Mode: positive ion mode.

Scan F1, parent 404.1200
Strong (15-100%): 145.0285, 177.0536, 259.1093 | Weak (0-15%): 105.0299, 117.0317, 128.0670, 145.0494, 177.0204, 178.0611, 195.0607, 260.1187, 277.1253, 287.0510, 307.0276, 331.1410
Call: Likely O-Feruloylgalactaric acid, COc1cc(C=CC(=O)OC(C(=O)O)C(O)C(O)C(O)C(=O)O)ccc1O (C16H18O11, [M+NH4]+). It comes off at 86 s.
Ranked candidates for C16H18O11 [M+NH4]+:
- 0.76 O-Feruloylgalactaric acid, COc1cc(C=CC(=O)OC(C(=O)O)C(O)C(O)C(O)C(=O)O)ccc1O
- 0.24 none of these
Annotated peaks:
- m/z 117.0317 C8H5O+
- m/z 145.0285 C9H5O2+
- m/z 177.0536 C10H9O3+ feruloyl acylium

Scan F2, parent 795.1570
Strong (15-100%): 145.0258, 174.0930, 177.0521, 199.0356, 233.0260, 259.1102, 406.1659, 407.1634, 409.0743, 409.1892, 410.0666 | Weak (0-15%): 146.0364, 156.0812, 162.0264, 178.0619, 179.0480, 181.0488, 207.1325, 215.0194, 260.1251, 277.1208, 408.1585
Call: [2M+Na]+ of C16H18O11; best candidate, uncertain: O-Feruloylgalactaric acid, COc1cc(C=CC(=O)OC(C(=O)O)C(O)C(O)C(O)C(=O)O)ccc1O. This ion alone may not settle the call. It comes off at 99 s.
Annotated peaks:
- m/z 145.0258 C7H6NaO2+
- m/z 177.0521 C8H10NaO3+
- m/z 179.0480 C13H7O+
- m/z 181.0488 C9H9O4+
- m/z 199.0356 C10H8NaO3+
- m/z 215.0194 C8H7O7+
- m/z 233.0260 C6H10NaO8+

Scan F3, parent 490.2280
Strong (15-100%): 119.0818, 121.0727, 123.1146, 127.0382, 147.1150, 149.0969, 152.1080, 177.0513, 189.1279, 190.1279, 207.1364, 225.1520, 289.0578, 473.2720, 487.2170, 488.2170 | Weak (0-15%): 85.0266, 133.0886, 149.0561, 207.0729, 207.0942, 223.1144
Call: Tentative composition C22H36NO11+. It comes off at 131 s.
Annotated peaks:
- m/z 85.0266 C4H5O2+
- m/z 127.0382 C6H7O3+
- m/z 147.1150 C11H15+
- m/z 149.0969 C10H13O+
- m/z 152.1080 C9H14NO+
- m/z 189.1279 C13H17O+
- m/z 207.1364 C13H19O2+

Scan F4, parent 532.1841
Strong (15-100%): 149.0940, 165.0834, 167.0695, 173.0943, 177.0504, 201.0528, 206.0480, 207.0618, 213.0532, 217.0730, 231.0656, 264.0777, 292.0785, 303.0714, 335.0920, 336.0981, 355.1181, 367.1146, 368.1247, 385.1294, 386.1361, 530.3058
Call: Tentative composition C26H30NO11+. This scan alone may not settle the call. It comes off at 171 s.
Annotated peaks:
- m/z 149.0940 C10H13O+
- m/z 167.0695 C9H11O3+
- m/z 173.0943 C12H13O+
- m/z 201.0528 C12H9O3+
- m/z 213.0532 C13H9O3+
- m/z 231.0656 C13H11O4+
- m/z 292.0785 C14H14NO6+
- m/z 303.0714 C12H15O9+
- m/z 335.0920 C20H15O5+
- m/z 355.1181 C20H19O6+
- m/z 367.1146 C21H19O6+
- m/z 368.1247 C24H18NO3+
- m/z 386.1361 C24H20NO4+

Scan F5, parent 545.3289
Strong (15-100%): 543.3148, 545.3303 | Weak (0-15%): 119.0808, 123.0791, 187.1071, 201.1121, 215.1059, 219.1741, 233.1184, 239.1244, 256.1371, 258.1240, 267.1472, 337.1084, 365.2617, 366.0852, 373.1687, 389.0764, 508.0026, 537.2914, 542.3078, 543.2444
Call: Mass differences fit C6H12O6 to 365.2617. It comes off at 202 s.

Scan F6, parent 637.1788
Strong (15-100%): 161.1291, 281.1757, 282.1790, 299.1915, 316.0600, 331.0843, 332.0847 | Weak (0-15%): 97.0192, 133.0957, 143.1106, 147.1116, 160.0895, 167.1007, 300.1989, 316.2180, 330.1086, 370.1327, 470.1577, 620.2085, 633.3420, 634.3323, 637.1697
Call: Tentative composition C29H33O16+. This scan alone may not settle the call. It comes off at 202 s.
Annotated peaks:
- m/z 281.1757 C16H25O4+
- m/z 331.0843 C10H19O12+
- m/z 637.1697 precursor

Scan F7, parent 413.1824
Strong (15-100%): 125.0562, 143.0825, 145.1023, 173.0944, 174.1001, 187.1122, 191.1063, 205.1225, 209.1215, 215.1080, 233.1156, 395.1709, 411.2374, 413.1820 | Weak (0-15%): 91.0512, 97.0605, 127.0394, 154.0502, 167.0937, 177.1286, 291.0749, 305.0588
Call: Composition C20H29O9+; not identified further. This scan alone may not settle the call. It comes off at 208 s.

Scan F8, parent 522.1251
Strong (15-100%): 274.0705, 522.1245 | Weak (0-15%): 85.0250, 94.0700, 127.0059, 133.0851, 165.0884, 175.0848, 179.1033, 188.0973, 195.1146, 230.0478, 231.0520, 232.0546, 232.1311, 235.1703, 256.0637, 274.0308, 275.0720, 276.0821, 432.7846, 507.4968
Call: Candidate ion formulas, none certain: C18H29NNaO13S+ (score 0.09, explains 85%). It comes off at 222 s.

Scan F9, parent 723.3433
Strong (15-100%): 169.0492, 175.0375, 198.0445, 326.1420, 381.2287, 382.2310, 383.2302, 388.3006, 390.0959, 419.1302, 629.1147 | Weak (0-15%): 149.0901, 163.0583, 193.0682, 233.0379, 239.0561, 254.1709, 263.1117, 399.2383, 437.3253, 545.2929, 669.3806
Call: Mass differences fit C12H20O10 to 399.2383. Low-mass fragments fit 149.0901 C5H13N2O3+. It comes off at 250 s.

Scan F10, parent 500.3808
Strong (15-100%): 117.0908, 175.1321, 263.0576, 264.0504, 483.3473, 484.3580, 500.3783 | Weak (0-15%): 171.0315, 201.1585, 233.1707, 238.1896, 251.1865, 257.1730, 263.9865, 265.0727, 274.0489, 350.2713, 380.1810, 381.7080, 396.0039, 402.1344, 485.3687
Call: Tentative composition C24H54NO9+. This scan alone may not settle the call. It comes off at 285 s.

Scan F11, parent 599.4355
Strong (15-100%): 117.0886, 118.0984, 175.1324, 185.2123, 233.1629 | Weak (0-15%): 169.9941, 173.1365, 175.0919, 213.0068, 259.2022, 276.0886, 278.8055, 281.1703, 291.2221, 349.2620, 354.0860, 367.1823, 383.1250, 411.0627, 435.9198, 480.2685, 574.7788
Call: Tentative composition C30H63O11+. This scan alone may not settle the call. Much of the strong signal is not assigned to this ion. It comes off at 349 s.

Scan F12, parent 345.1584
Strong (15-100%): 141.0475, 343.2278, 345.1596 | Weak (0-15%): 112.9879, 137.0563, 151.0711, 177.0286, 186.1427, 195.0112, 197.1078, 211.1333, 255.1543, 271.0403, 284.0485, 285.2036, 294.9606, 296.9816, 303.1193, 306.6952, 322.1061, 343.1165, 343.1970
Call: Composition C20H22N2NaO2+; not identified further. This ion alone may not settle the call. It comes off at 401 s.

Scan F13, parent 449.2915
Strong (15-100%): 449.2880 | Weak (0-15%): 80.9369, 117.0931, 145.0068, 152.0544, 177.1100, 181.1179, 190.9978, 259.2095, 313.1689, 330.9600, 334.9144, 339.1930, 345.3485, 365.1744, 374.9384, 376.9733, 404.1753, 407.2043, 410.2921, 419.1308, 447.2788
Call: Tentative composition C24H42NaO6+. This ion alone may not settle the call. It comes off at 439 s.

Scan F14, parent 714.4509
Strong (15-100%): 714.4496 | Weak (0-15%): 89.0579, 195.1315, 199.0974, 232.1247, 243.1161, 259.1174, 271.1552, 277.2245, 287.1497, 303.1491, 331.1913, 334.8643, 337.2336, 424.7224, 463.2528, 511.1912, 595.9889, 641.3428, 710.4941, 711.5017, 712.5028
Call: Low-mass fragments fit 89.0579 C4H9O2+. It comes off at 468 s.

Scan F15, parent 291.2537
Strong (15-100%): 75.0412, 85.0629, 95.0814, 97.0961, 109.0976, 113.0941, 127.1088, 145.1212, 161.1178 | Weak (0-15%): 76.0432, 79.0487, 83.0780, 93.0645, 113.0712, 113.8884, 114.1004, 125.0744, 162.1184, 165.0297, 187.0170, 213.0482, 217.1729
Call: Tentative composition C16H35O4+. This scan alone may not settle the call. Much of the strong signal is not assigned to this ion. It comes off at 469 s.

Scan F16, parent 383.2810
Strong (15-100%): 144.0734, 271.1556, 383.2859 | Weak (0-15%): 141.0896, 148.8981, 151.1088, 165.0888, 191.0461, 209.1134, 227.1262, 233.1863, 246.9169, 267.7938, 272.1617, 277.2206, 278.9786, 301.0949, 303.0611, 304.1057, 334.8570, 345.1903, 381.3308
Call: Tentative composition C22H39O5+. This scan alone may not settle the call. It comes off at 516 s.
Annotated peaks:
- m/z 141.0896 C8H13O2+
- m/z 165.0888 C10H13O2+
- m/z 227.1262 C12H19O4+
- m/z 271.1556 C14H23O5+

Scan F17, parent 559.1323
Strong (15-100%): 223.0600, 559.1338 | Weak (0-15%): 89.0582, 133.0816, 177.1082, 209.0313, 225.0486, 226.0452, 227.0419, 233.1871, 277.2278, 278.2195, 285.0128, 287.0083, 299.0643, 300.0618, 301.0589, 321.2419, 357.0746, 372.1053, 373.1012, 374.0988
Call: Low-mass fragments fit 89.0582 C4H9O2+. It comes off at 619 s.

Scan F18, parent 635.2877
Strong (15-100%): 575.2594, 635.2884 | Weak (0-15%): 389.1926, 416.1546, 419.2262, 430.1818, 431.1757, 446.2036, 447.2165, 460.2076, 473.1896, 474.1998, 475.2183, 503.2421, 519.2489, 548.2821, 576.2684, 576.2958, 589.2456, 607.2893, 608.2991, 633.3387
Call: Mass differences fit CO to 607.2893, C2H6O to 589.2456, C5H8O4 to 503.2421. It comes off at 629 s.

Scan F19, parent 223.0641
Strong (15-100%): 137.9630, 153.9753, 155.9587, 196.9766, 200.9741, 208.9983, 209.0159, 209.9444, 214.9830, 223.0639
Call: Likely iron adduct ion: FeC7H19O4+. This scan alone may not settle the call. It comes off at 675 s.

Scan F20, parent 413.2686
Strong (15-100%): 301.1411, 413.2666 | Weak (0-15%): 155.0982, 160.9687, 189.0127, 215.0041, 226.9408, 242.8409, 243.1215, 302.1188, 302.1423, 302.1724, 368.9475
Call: [M+Na]+ of C24H38O4; a weak lead is Dioctyl Phthalate, CCCCCCCCOC(=O)c1ccccc1C(=O)OCCCCCCCC or something close to it. It comes off at 690 s.

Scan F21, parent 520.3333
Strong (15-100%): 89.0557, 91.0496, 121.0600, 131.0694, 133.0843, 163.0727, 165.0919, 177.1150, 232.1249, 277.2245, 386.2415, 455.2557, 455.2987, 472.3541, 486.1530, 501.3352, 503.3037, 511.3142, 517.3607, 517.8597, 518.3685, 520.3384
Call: Tentative composition C22H50NO12+. It comes off at 762 s.

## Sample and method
Sample origin: Citrus sinensis
Mass spectrometer: maXis 4G
Material: leaf
Extract: ethanol (100%)
Data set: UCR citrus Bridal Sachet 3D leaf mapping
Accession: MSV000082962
